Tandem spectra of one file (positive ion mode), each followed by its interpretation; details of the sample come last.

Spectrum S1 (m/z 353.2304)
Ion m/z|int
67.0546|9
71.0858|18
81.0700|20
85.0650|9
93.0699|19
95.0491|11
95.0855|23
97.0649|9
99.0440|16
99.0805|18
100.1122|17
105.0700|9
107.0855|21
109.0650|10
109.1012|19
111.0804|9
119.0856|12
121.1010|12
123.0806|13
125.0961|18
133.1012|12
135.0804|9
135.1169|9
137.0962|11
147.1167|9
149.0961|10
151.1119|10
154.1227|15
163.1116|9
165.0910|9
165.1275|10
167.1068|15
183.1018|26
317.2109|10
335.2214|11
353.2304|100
C20H33O5+; most likely C20H32O5 as [M+H]+. No structure assigned. This scan alone may not settle the call. Eluted at 3.7 min.
Annotated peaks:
67.0546: C5H7+
71.0858: C5H11+
81.0700: C6H9+
85.0650: C5H9O+
93.0699: C7H9+
95.0491: C6H7O+
95.0855: C7H11+
97.0649: C6H9O+
99.0440: C5H7O2+
99.0805: C6H11O+
105.0700: C8H9+
107.0855: C8H11+
109.0650: C7H9O+
109.1012: C8H13+
111.0804: C7H11O+
119.0856: C9H11+
133.1012: C10H13+
135.0804: C9H11O+
135.1169: C10H15+
137.0962: C9H13O+
147.1167: C11H15+
149.0961: C10H13O+
151.1119: C10H15O+
163.1116: C11H15O+
165.0910: C10H13O2+
165.1275: C11H17O+
167.1068: C10H15O2+
183.1018: C10H15O3+
317.2109: C20H29O3+ (2 H2O lost)
335.2214: C20H31O4+ (H2O lost)
353.2304: C20H33O5+ precursor

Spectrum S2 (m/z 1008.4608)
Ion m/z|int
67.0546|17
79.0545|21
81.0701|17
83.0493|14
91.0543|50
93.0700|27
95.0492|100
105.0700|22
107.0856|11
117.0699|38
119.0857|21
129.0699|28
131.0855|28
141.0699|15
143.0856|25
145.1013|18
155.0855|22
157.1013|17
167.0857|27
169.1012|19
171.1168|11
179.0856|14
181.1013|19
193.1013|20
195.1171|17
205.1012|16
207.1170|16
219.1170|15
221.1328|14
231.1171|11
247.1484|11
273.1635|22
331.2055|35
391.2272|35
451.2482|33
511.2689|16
By mass alone: 171.1168 C13H15+, 169.1012 C13H13+, 157.1013 C12H13+, 155.0855 C12H11+, 145.1013 C11H13+, 143.0856 C11H11+, 141.0699 C11H9+, 131.0855 C10H11+, 129.0699 C10H9+, 119.0857 C9H11+, 117.0699 C9H9+, 107.0856 C8H11+, 105.0700 C8H9+, 93.0700 C7H9+, 91.0543 C7H7+, 81.0701 C6H9+, 79.0545 C6H7+, 67.0546 C5H7+. Possible markers: 91.0543 (benzyl or tropylium). Eluted at 3.8 min.

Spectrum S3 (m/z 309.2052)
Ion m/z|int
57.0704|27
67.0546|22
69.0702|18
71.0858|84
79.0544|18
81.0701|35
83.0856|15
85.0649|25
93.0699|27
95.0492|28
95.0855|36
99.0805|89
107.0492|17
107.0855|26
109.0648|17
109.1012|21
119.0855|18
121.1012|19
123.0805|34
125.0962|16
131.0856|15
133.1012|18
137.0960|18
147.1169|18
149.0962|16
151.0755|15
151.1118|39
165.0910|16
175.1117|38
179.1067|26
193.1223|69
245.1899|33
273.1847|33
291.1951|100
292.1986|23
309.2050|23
Tentatively the lipid FA 18:4;O2 (C18H28O4, [M+H]+). Eluted at 3.8 min.
Annotated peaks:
57.0704: C4H9+
67.0546: C5H7+
69.0702: C5H9+
71.0858: C5H11+
79.0544: C6H7+
81.0701: C6H9+
83.0856: C6H11+
85.0649: C5H9O+
93.0699: C7H9+
95.0492: C6H7O+
95.0855: C7H11+
99.0805: C6H11O+
107.0492: C7H7O+
107.0855: C8H11+
109.0648: C7H9O+
109.1012: C8H13+
119.0855: C9H11+
131.0856: C10H11+
133.1012: C10H13+
137.0960: C9H13O+
147.1169: C11H15+
149.0962: C10H13O+
151.0755: C9H11O2+
151.1118: C10H15O+
165.0910: C10H13O2+
175.1117: C12H15O+
179.1067: C11H15O2+
193.1223: C12H17O2+
245.1899: C17H25O+ (CH2O2 + H2O lost)
273.1847: C18H25O2+ (2 H2O lost)
291.1951: C18H27O3+ (H2O lost)
309.2050: C18H29O4+ precursor

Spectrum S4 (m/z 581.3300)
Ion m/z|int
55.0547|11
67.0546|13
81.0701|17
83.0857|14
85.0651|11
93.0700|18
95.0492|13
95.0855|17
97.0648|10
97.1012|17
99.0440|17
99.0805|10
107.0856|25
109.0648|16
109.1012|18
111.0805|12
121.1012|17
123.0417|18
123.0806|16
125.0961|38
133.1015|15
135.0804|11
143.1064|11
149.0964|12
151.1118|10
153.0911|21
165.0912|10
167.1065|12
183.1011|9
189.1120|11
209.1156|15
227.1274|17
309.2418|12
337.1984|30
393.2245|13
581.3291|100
Tentative composition C29H50NaO10+. Another ion of the same compound would help confirm this. Eluted at 3.8 min.
Annotated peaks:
55.0547: C4H7+
67.0546: C5H7+
81.0701: C6H9+
83.0857: C6H11+
85.0651: C5H9O+
93.0700: C7H9+
95.0492: C6H7O+
95.0855: C7H11+
97.0648: C6H9O+
97.1012: C7H13+
99.0440: C5H7O2+
99.0805: C6H11O+
107.0856: C8H11+
109.0648: C7H9O+
109.1012: C8H13+
111.0805: C7H11O+
123.0417: C5H8NaO2+
133.1015: C10H13+
135.0804: C9H11O+
143.1064: C8H15O2+
149.0964: C10H13O+
151.1118: C10H15O+
153.0911: C9H13O2+
165.0912: C10H13O2+
167.1065: C10H15O2+
183.1011: C10H15O3+
189.1120: C9H17O4+
209.1156: C10H18NaO3+
227.1274: C12H19O4+
337.1984: C17H30NaO5+
581.3291: C29H50NaO10+ precursor

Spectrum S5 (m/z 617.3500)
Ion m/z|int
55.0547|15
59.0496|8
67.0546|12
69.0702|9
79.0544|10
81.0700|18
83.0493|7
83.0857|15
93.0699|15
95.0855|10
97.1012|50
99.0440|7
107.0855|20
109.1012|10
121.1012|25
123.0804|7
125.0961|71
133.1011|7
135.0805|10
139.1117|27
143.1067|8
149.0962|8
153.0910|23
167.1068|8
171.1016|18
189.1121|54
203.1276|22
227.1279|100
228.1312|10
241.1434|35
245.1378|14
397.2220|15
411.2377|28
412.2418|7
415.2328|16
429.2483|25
Tentative composition C31H53O12+. Eluted at 3.8 min.
Annotated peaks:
55.0547: C4H7+
59.0496: C3H7O+
67.0546: C5H7+
69.0702: C5H9+
79.0544: C6H7+
81.0700: C6H9+
83.0493: C5H7O+
83.0857: C6H11+
93.0699: C7H9+
95.0855: C7H11+
97.1012: C7H13+
99.0440: C5H7O2+
107.0855: C8H11+
109.1012: C8H13+
133.1011: C10H13+
135.0805: C9H11O+
139.1117: C9H15O+
143.1067: C8H15O2+
149.0962: C10H13O+
153.0910: C9H13O2+
167.1068: C10H15O2+
171.1016: C9H15O3+
189.1121: C9H17O4+
203.1276: C10H19O4+
227.1279: C12H19O4+
241.1434: C13H21O4+
245.1378: C12H21O5+
397.2220: C21H33O7+
411.2377: C22H35O7+
415.2328: C21H35O8+
429.2483: C22H37O8+

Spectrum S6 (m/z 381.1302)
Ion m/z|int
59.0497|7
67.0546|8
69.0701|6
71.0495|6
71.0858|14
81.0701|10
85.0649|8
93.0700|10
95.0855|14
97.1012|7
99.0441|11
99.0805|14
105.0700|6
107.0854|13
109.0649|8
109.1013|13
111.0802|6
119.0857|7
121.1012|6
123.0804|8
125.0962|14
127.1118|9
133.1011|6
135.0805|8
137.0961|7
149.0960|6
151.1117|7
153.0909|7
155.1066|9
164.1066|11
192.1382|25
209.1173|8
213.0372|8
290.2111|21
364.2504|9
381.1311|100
Tentative composition C20H22NaO6+. This scan alone may not settle the call. Eluted at 3.8 min.
Annotated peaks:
59.0497: C3H7O+
67.0546: C5H7+
69.0701: C5H9+
71.0495: C4H7O+
71.0858: C5H11+
81.0701: C6H9+
85.0649: C5H9O+
93.0700: C7H9+
95.0855: C7H11+
97.1012: C7H13+
99.0441: C5H7O2+
99.0805: C6H11O+
105.0700: C8H9+
107.0854: C8H11+
109.0649: C7H9O+
109.1013: C8H13+
111.0802: C7H11O+
119.0857: C9H11+
127.1118: C8H15O+
133.1011: C10H13+
135.0805: C9H11O+
137.0961: C9H13O+
149.0960: C10H13O+
151.1117: C10H15O+
153.0909: C9H13O2+
155.1066: C9H15O2+
209.1173: C12H17O3+
213.0372: C7H10NaO6+
381.1311: C20H22NaO6+ precursor

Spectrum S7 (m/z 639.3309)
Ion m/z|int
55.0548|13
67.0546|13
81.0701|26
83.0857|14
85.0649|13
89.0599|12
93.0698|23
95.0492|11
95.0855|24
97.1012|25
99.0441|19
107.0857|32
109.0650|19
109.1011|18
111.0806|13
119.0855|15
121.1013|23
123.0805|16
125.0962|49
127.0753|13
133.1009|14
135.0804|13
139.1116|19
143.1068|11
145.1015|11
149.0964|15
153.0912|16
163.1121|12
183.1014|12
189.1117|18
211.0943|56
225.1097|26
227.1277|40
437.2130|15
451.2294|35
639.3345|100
Tentative composition C31H52NaO12+. Eluted at 3.8 min.
Annotated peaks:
55.0548: C4H7+
67.0546: C5H7+
81.0701: C6H9+
83.0857: C6H11+
85.0649: C5H9O+
89.0599: C4H9O2+
93.0698: C7H9+
95.0492: C6H7O+
95.0855: C7H11+
97.1012: C7H13+
99.0441: C5H7O2+
107.0857: C8H11+
109.0650: C7H9O+
109.1011: C8H13+
111.0806: C7H11O+
119.0855: C9H11+
127.0753: C7H11O2+
133.1009: C10H13+
135.0804: C9H11O+
139.1116: C9H15O+
143.1068: C8H15O2+
145.1015: C11H13+
149.0964: C10H13O+
153.0912: C9H13O2+
163.1121: C11H15O+
183.1014: C10H15O3+
189.1117: C9H17O4+
211.0943: C9H16NaO4+
225.1097: C10H18NaO4+
227.1277: C12H19O4+
437.2130: C21H34NaO8+
451.2294: C22H36NaO8+
639.3345: C31H52NaO12+ precursor

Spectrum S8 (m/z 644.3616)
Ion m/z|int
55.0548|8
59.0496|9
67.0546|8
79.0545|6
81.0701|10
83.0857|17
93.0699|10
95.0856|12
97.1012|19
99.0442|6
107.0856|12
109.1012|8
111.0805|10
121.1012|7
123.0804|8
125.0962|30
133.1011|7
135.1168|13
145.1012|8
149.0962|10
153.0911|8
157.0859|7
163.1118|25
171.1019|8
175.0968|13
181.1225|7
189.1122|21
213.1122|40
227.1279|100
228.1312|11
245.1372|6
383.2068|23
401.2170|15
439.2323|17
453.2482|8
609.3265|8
By mass alone: 145.1012 C11H13+, 135.1168 C10H15+, 133.1011 C10H13+, 109.1012 C8H13+, 107.0856 C8H11+, 97.1012 C7H13+, 95.0856 C7H11+, 93.0699 C7H9+, 83.0857 C6H11+, 81.0701 C6H9+, 79.0545 C6H7+, 67.0546 C5H7+, 59.0496 C3H7O+, 55.0548 C4H7+. Formula candidates: C32H54NO12+ 0.09. Eluted at 3.8 min.

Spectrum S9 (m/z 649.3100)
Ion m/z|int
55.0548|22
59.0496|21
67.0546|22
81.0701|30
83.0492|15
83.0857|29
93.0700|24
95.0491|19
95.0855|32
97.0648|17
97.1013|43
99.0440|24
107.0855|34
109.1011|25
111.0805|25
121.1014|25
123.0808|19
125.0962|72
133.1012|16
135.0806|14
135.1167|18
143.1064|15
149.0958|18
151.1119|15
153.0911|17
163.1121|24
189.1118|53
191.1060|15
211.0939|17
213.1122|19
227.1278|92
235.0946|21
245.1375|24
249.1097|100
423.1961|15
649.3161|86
By mass alone: 135.1167 C10H15+, 133.1012 C10H13+, 109.1011 C8H13+, 107.0855 C8H11+, 97.1013 C7H13+, 95.0855 C7H11+, 93.0700 C7H9+, 83.0857 C6H11+, 81.0701 C6H9+, 67.0546 C5H7+, 59.0496 C3H7O+, 55.0548 C4H7+. Eluted at 3.8 min.

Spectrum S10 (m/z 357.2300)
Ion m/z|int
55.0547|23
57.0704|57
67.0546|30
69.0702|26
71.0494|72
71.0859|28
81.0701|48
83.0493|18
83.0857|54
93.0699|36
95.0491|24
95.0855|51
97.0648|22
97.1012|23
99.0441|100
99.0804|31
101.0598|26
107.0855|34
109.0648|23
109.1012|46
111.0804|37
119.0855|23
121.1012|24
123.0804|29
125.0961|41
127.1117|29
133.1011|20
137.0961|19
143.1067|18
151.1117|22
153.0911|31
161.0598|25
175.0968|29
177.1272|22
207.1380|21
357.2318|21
By mass alone: 133.1011 C10H13+, 119.0855 C9H11+, 109.1012 C8H13+, 107.0855 C8H11+, 97.1012 C7H13+, 95.0855 C7H11+, 93.0699 C7H9+, 83.0857 C6H11+, 81.0701 C6H9+, 71.0859 C5H11+, 69.0702 C5H9+, 67.0546 C5H7+, 57.0704 C4H9+, 55.0547 C4H7+. Eluted at 3.8 min.

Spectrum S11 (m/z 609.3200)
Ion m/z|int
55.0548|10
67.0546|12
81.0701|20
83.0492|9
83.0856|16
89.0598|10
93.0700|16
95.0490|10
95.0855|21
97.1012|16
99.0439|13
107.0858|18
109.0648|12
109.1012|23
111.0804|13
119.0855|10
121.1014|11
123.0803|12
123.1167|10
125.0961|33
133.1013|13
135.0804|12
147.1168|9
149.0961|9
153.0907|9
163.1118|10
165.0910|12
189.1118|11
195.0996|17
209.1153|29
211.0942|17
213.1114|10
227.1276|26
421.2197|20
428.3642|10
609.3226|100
C30H50NaO11+; most likely C30H50O11 as [M+Na]+. No structure assigned. Likely class: Glycerolipids. Another ion of the same compound would help confirm this. Eluted at 3.8 min.
Annotated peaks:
55.0548: C4H7+
67.0546: C5H7+
81.0701: C6H9+
83.0492: C5H7O+
83.0856: C6H11+
89.0598: C4H9O2+
93.0700: C7H9+
95.0490: C6H7O+
95.0855: C7H11+
97.1012: C7H13+
99.0439: C5H7O2+
107.0858: C8H11+
109.0648: C7H9O+
109.1012: C8H13+
111.0804: C7H11O+
119.0855: C9H11+
123.1167: C9H15+
133.1013: C10H13+
135.0804: C9H11O+
147.1168: C11H15+
149.0961: C10H13O+
153.0907: C9H13O2+
163.1118: C11H15O+
165.0910: C10H13O2+
189.1118: C9H17O4+
195.0996: C9H16NaO3+
209.1153: C10H18NaO3+
211.0942: C9H16NaO4+
213.1114: C11H17O4+
227.1276: C12H19O4+
609.3226: C30H50NaO11+ precursor

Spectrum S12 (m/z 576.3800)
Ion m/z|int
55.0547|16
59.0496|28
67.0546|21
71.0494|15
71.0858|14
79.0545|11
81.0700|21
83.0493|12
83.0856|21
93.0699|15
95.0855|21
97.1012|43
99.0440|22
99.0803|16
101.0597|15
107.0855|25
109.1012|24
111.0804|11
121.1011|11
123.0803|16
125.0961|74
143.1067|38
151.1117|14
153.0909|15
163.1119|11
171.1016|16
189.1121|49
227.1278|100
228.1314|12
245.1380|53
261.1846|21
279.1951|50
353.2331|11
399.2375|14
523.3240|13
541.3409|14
Neutral losses: H2O + NH3 to 541.3409. By mass alone: 109.1012 C8H13+, 107.0855 C8H11+, 97.1012 C7H13+, 95.0855 C7H11+, 93.0699 C7H9+, 83.0856 C6H11+, 81.0700 C6H9+, 79.0545 C6H7+, 71.0858 C5H11+, 67.0546 C5H7+, 59.0496 C3H7O+, 55.0547 C4H7+. Formula candidates: C33H55NO5P+ 0.14. Eluted at 3.8 min.

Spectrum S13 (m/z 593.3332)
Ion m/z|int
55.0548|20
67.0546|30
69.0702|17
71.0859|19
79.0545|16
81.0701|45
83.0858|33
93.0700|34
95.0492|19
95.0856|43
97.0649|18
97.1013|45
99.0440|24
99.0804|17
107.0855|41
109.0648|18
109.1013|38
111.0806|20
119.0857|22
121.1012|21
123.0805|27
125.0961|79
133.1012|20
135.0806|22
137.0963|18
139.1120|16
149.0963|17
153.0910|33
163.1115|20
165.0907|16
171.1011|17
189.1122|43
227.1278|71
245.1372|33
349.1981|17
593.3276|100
By mass alone: 133.1012 C10H13+, 119.0857 C9H11+, 109.1013 C8H13+, 107.0855 C8H11+, 97.1013 C7H13+, 95.0856 C7H11+, 93.0700 C7H9+, 83.0858 C6H11+, 81.0701 C6H9+, 79.0545 C6H7+, 71.0859 C5H11+, 69.0702 C5H9+, 67.0546 C5H7+, 55.0548 C4H7+. Formula candidates: C32H49O10+ 0.21. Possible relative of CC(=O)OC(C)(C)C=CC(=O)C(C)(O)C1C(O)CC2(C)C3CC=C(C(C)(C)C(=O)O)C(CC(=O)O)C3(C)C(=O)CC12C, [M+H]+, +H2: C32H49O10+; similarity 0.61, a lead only. Eluted at 3.8 min.

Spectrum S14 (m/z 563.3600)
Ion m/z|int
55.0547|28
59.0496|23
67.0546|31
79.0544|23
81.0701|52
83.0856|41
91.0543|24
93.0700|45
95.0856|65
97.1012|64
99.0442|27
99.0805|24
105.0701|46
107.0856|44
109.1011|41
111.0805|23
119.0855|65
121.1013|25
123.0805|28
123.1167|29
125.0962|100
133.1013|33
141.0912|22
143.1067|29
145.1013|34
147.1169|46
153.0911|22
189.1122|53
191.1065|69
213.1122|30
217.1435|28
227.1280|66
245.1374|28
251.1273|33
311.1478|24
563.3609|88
Tentative composition C32H51O8+. Another ion of the same compound would help confirm this. Eluted at 3.8 min.
Annotated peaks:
55.0547: C4H7+
59.0496: C3H7O+
67.0546: C5H7+
79.0544: C6H7+
81.0701: C6H9+
83.0856: C6H11+
91.0543: C7H7+
93.0700: C7H9+
95.0856: C7H11+
97.1012: C7H13+
99.0442: C5H7O2+
99.0805: C6H11O+
105.0701: C8H9+
107.0856: C8H11+
109.1011: C8H13+
111.0805: C7H11O+
119.0855: C9H11+
123.1167: C9H15+
133.1013: C10H13+
141.0912: C8H13O2+
143.1067: C8H15O2+
145.1013: C11H13+
147.1169: C11H15+
153.0911: C9H13O2+
189.1122: C9H17O4+
191.1065: C12H15O2+
213.1122: C11H17O4+
217.1435: C11H21O4+
227.1280: C12H19O4+
245.1374: C12H21O5+
251.1273: C14H19O4+
311.1478: C16H23O6+
563.3609: C32H51O8+ precursor

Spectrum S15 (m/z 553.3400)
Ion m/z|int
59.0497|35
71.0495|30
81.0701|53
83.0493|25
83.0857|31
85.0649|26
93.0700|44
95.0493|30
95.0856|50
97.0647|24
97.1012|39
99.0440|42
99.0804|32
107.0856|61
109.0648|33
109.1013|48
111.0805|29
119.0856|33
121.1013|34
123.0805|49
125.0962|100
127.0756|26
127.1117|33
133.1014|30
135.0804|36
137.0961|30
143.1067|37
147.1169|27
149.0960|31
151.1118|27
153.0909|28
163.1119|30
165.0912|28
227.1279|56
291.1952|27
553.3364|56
By mass alone: 147.1169 C11H15+, 133.1014 C10H13+, 119.0856 C9H11+, 109.1013 C8H13+, 107.0856 C8H11+, 97.1012 C7H13+, 95.0856 C7H11+, 93.0700 C7H9+, 83.0857 C6H11+, 81.0701 C6H9+, 59.0497 C3H7O+. Formula candidates: C30H49O9+ 0.14. Eluted at 3.8 min.

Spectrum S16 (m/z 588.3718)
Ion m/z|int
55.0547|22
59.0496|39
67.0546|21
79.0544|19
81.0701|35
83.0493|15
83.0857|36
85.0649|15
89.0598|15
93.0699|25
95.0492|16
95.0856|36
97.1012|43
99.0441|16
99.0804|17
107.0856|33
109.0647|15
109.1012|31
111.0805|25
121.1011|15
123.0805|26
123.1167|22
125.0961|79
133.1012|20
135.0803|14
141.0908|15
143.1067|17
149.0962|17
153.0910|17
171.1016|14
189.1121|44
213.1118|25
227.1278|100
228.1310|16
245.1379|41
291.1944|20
C30H54NO10+; most likely C30H50O10 as [M+NH4]+. No structure assigned. Eluted at 3.8 min.
Annotated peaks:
55.0547: C4H7+
59.0496: C3H7O+
67.0546: C5H7+
79.0544: C6H7+
81.0701: C6H9+
83.0493: C5H7O+
83.0857: C6H11+
85.0649: C5H9O+
89.0598: C4H9O2+
93.0699: C7H9+
95.0492: C6H7O+
95.0856: C7H11+
97.1012: C7H13+
99.0441: C5H7O2+
99.0804: C6H11O+
107.0856: C8H11+
109.0647: C7H9O+
109.1012: C8H13+
111.0805: C7H11O+
123.1167: C9H15+
133.1012: C10H13+
135.0803: C9H11O+
141.0908: C8H13O2+
143.1067: C8H15O2+
149.0962: C10H13O+
153.0910: C9H13O2+
171.1016: C9H15O3+
189.1121: C9H17O4+
213.1118: C11H17O4+
227.1278: C12H19O4+
245.1379: C12H21O5+
291.1944: C18H27O3+

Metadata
Organism: Homo sapiens
Acquired on: Q Exactive
Run details: method: C18 reverse phase, positive ESI, Q Exactive; extract: ethanol-water (9:1); material: arm skin swab; time: day 7
MassIVE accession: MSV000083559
